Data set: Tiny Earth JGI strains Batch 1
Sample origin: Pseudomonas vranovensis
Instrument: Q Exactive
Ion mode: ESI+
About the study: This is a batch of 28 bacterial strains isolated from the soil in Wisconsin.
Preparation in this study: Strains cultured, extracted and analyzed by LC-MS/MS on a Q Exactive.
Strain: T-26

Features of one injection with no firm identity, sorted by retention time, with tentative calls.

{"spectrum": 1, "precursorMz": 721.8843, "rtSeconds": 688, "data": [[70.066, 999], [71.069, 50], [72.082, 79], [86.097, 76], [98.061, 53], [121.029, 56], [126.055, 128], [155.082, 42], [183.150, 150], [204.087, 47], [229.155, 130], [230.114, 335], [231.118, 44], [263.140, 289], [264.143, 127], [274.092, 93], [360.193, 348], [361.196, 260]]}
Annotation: Low-mass fragments fit 126.055 C6H8NO2+, 98.061 C5H8NO+, 86.097 C5H12N+. No formula scored well. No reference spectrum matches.

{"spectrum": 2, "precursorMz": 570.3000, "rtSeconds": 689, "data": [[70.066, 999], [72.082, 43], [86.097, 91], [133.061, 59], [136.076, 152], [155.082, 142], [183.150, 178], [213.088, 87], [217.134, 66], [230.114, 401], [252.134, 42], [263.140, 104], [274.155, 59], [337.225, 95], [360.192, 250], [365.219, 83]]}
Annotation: Low-mass fragments fit 155.082 C7H11N2O2+, 136.076 C8H10NO+, 86.097 C5H12N+. Possible markers: 136.076 (tyrosine immonium). No formula scored well. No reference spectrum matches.

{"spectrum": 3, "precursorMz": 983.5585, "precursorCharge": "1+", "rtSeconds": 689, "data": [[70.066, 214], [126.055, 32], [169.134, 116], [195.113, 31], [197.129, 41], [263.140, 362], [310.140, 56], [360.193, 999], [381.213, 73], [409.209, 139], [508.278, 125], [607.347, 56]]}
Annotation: Tentative composition C48H75N10O12+. This ion alone may not settle the call.
Peak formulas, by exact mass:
- 360.193 C19H26N3O4+
- 310.140 C14H20N3O5+
- 263.140 C14H19N2O3+
- 197.129 C10H17N2O2+
- 169.134 C9H17N2O+
- 70.066 C4H8N+

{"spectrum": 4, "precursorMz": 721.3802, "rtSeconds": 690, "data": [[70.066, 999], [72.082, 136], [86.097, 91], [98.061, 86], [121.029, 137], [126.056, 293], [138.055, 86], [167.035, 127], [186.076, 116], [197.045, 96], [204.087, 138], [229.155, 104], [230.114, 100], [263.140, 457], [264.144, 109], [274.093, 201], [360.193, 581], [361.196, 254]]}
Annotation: Low-mass fragments fit 138.055 C7H8NO2+, 126.056 C6H8NO2+, 98.061 C5H8NO+, 86.097 C5H12N+. No formula scored well. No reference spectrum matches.

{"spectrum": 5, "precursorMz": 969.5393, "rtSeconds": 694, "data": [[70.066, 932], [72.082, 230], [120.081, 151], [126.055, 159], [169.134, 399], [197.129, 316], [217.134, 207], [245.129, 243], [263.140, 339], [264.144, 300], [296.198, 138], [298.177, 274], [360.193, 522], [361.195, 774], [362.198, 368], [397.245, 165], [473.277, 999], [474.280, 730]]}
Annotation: Low-mass fragments fit 169.134 C9H17N2O+, 126.055 C6H8NO2+, 120.081 C8H10N+. Possible markers: 120.081 (phenylalanine immonium). No formula scored well. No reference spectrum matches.

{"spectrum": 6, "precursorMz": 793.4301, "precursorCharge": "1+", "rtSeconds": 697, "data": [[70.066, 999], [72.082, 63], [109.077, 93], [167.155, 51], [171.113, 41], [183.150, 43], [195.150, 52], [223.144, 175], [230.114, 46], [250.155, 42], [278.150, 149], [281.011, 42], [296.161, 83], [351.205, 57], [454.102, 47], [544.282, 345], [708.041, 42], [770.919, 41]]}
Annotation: Low-mass fragments fit 167.155 C10H19N2+, 109.077 C6H9N2+. No formula scored well. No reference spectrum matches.

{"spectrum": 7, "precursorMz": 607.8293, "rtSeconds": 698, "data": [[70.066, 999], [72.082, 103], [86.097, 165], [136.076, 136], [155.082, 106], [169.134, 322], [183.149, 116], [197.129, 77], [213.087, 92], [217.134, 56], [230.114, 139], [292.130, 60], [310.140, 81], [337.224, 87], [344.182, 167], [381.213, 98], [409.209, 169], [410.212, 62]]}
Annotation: Low-mass fragments fit 169.134 C9H17N2O+, 155.082 C7H11N2O2+, 136.076 C8H10NO+, 86.097 C5H12N+. Possible markers: 86.097 (leucine or isoleucine immonium). No formula scored well. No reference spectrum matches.

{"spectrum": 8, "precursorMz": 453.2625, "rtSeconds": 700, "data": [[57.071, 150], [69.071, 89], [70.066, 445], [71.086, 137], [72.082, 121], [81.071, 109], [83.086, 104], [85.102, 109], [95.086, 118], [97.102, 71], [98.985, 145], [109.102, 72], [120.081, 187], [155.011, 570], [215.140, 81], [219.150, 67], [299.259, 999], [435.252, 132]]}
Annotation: Precursor loses H2O to 435.252. Low-mass fragments fit 120.081 C8H10N+, 109.102 C8H13+, 97.102 C7H13+, 95.086 C7H11+, 85.102 C6H13+, 83.086 C6H11+. Possible markers: 120.081 (phenylalanine immonium). No formula scored well. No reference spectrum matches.

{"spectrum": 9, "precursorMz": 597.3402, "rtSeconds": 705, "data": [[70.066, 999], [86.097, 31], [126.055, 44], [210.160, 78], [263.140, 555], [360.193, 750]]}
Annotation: Tentative composition C31H45N6O6+.
Peak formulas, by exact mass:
- 360.193 C19H26N3O4+
- 263.140 C14H19N2O3+
- 210.160 C11H20N3O+
- 126.055 C6H8NO2+
- 70.066 C4H8N+

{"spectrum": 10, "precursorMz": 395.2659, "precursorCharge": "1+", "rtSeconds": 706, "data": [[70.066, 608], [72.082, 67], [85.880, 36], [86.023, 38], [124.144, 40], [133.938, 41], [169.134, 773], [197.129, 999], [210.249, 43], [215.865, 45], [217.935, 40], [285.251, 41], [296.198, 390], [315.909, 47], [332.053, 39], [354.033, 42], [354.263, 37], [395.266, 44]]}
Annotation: C20H35N4O4+; most likely C20H34N4O4 as [M+H]+. No structure assigned. Class: Carboxylic acids and derivatives.
Peak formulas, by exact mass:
- 395.266 C20H35N4O4+ precursor
- 296.198 C15H26N3O3+ (loss of C5H9NO)
- 197.129 C10H17N2O2+ (loss of C10H18N2O2)
- 169.134 C9H17N2O+
- 72.082 C4H10N+
- 70.066 C4H8N+
Candidates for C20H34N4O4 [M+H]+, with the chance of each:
- CC(C)C(N)C(=O)N1CCCC1C(=O)NC(C(=O)N1CCCC1C=O)C(C)C (0.14)
- not listed (0.86)

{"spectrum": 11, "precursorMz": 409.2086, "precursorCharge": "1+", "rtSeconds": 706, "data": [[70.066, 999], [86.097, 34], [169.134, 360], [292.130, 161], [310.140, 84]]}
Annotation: Tentative composition C19H29N4O6+.
Peak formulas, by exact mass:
- 310.140 C14H20N3O5+ (loss of C5H9NO)
- 292.130 C14H18N3O4+ (loss of C5H11NO2)
- 169.134 C9H17N2O+
- 70.066 C4H8N+

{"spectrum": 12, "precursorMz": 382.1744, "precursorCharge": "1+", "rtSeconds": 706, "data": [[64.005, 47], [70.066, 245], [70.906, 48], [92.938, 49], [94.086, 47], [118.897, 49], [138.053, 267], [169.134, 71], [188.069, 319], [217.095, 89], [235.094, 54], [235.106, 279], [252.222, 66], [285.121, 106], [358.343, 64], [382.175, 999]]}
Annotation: Tentatively Phe-Pro-Pro, NC(Cc1ccccc1)C(=O)N1CCCC1C(=O)N1CCCC1C(=O)O or a related isomer (C19H25N3O4, [M+Na]+).
Peak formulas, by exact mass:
- 382.175 C19H25N3NaO4+ precursor
- 285.121 C14H18N2NaO3+ (loss of C5H7NO)
- 235.106 C10H16N2NaO3+ (loss of C9H9NO)
- 217.095 C10H14N2NaO2+ (loss of C9H11NO2)
- 188.069 C9H11NNaO2+ (loss of C10H14N2O2)
- 169.134 C9H17N2O+
- 138.053 C5H9NNaO2+
- 70.066 C4H8N+
- 64.005 C3N2+•
Candidates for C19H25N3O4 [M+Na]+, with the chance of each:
- Phe-Pro-Pro, NC(Cc1ccccc1)C(=O)N1CCCC1C(=O)N1CCCC1C(=O)O (0.41)
- not listed (0.59)

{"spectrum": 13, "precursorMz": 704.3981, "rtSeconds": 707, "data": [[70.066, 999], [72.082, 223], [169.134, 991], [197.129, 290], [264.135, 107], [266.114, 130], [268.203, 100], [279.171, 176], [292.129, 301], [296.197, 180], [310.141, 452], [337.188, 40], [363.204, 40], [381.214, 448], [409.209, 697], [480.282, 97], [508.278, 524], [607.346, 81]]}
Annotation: Tentative composition C34H54N7O9+.
Peak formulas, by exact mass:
- 607.346 C29H47N6O8+ (loss of C5H7NO)
- 508.278 C24H38N5O7+ (loss of C10H16N2O2)
- 409.209 C19H29N4O6+
- 363.204 C18H27N4O4+
- 310.141 C14H20N3O5+
- 296.197 C15H26N3O3+
- 279.171 C15H23N2O3+
- 268.203 C14H26N3O2+
- 266.114 C12H16N3O4+
- 264.135 C13H18N3O3+
- 197.129 C10H17N2O2+
- 169.134 C9H17N2O+
- 72.082 C4H10N+
- 70.066 C4H8N+

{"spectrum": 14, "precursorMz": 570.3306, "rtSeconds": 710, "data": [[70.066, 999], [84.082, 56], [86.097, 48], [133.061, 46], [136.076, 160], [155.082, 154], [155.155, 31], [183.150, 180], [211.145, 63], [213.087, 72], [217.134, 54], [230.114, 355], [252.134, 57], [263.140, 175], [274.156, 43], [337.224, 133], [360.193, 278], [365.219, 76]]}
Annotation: Tentatively CCC(C)C(NC(=O)C1CCCN1)C(=O)N1CCCC1C(=O)NC(Cc1ccccc1)C(=O)N1CCCC1C(=O)O or a related isomer (C30H43N5O6, [M+H]+). Class: Polypeptides.
Peak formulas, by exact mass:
- 365.219 C18H29N4O4+
- 360.193 C19H26N3O4+
- 337.224 C17H29N4O3+
- 274.156 C15H20N3O2+
- 263.140 C14H19N2O3+
- 252.134 C12H18N3O3+
- 230.114 C9H16N3O4+
- 217.134 C13H17N2O+
- 213.087 C9H13N2O4+
- 211.145 C11H19N2O2+
- 183.150 C10H19N2O+
- 155.082 C7H11N2O2+
- 136.076 C8H10NO+
- 133.061 C4H9N2O3+
- 86.097 C5H12N+
- 84.082 C5H10N+
- 70.066 C4H8N+

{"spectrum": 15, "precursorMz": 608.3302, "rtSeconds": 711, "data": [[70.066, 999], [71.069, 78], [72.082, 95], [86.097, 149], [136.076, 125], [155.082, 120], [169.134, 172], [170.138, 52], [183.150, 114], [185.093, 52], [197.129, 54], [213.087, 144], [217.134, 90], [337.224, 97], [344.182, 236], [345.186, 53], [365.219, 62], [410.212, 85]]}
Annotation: Low-mass fragments fit 169.134 C9H17N2O+, 155.082 C7H11N2O2+, 136.076 C8H10NO+. No formula scored well. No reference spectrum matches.

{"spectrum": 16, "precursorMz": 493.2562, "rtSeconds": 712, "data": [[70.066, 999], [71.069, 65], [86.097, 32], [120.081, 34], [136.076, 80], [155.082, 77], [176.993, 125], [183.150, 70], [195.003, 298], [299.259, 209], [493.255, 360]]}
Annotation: Low-mass fragments fit 155.082 C7H11N2O2+, 136.076 C8H10NO+. No formula scored well. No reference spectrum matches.

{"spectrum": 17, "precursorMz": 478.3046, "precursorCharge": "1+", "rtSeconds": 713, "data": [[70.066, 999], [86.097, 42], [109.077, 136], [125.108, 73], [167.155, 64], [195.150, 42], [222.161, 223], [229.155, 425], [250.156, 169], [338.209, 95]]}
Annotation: C24H40N5O5+; most likely C24H39N5O5 as [M+H]+. No structure assigned. A better scan would help confirm this.
Peak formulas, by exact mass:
- 338.209 C17H28N3O4+ (loss of C7H12N2O)
- 250.156 C13H20N3O2+
- 229.155 C11H21N2O3+
- 222.161 C12H20N3O+
- 195.150 C11H19N2O+
- 167.155 C10H19N2+
- 125.108 C7H13N2+
- 109.077 C6H9N2+
- 86.097 C5H12N+
- 70.066 C4H8N+

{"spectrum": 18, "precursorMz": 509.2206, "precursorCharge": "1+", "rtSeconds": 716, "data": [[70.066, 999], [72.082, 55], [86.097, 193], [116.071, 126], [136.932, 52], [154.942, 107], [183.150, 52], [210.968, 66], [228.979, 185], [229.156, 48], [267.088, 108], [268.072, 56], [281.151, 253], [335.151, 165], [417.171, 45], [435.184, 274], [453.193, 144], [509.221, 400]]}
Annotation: Low-mass fragments fit 116.071 C5H10NO2+, 86.097 C5H12N+. Possible markers: 86.097 (leucine or isoleucine immonium). No formula scored well. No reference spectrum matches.

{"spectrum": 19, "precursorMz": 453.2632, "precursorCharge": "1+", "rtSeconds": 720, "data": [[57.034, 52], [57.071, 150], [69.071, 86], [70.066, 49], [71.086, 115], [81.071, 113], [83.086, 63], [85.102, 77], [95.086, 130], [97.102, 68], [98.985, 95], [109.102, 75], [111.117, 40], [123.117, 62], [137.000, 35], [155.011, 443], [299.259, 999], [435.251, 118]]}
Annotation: Tentative composition C21H42O8P+. Class: Glycerophospholipids.
Peak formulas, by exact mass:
- 435.251 C21H40O7P+ (loss of H2O)
- 299.259 C18H35O3+ (loss of C3H7O5P)
- 155.011 C3H8O5P+
- 123.117 C9H15+
- 111.117 C8H15+
- 109.102 C8H13+
- 98.985 H4O4P+
- 97.102 C7H13+
- 95.086 C7H11+
- 85.102 C6H13+
- 83.086 C6H11+
- 81.071 C6H9+
- 71.086 C5H11+
- 69.071 C5H9+
- 57.071 C4H9+
- 57.034 C3H5O+

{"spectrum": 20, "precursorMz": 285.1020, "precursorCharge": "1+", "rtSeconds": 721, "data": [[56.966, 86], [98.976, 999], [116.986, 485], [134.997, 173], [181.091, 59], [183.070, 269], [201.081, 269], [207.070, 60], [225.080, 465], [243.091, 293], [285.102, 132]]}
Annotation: Probably not a sample metabolite as such: calcium adduct ion, CaC12H21O5+.

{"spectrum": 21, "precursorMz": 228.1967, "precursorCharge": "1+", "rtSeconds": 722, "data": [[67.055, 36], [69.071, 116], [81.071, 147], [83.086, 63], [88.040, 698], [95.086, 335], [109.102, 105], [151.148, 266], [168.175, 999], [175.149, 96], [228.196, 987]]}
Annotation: C13H26NO2+; most likely C13H25NO2 as [M+H]+. No structure assigned.
Peak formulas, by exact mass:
- 228.196 C13H26NO2+ precursor
- 175.149 C13H19+ (loss of 2 H2O + NH3)
- 168.175 C11H22N+ (loss of C2H4O2)
- 151.148 C11H19+ (loss of C2H7NO2)
- 109.102 C8H13+ (loss of C5H13NO2)
- 95.086 C7H11+ (loss of C6H15NO2)
- 88.040 C3H6NO2+ (loss of C10H20)
- 83.086 C6H11+ (loss of C7H15NO2)
- 81.071 C6H9+ (loss of C7H17NO2)
- 69.071 C5H9+ (loss of C8H17NO2)

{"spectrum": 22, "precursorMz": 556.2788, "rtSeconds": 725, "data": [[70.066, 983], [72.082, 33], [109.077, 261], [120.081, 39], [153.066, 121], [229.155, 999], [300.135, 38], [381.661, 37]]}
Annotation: Low-mass fragments fit 153.066 C7H9N2O2+, 109.077 C6H9N2+. No formula scored well. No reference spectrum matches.

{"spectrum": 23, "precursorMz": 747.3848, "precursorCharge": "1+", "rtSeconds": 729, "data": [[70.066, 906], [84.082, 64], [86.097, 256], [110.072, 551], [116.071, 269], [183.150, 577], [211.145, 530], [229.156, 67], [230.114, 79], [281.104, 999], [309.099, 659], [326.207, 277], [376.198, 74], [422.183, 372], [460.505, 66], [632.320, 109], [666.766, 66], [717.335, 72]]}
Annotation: Low-mass fragments fit 116.071 C5H10NO2+, 110.072 C5H8N3+, 86.097 C5H12N+. Possible markers: 110.072 (histidine immonium), 86.097 (leucine or isoleucine immonium). No formula scored well. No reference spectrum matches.

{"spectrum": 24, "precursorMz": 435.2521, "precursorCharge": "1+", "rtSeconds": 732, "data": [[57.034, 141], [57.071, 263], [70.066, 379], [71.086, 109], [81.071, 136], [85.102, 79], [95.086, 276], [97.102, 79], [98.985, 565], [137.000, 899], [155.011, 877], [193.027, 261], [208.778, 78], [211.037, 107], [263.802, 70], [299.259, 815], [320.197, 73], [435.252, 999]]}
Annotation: Low-mass fragments fit 97.102 C7H13+, 95.086 C7H11+, 81.071 C6H9+. No formula scored well. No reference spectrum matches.

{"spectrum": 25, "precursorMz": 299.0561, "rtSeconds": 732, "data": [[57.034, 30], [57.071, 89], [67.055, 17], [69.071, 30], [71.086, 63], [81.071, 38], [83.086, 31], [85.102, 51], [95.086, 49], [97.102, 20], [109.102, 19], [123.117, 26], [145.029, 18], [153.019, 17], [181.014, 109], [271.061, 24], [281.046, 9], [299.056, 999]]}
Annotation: Tentative composition C16H11O6+.
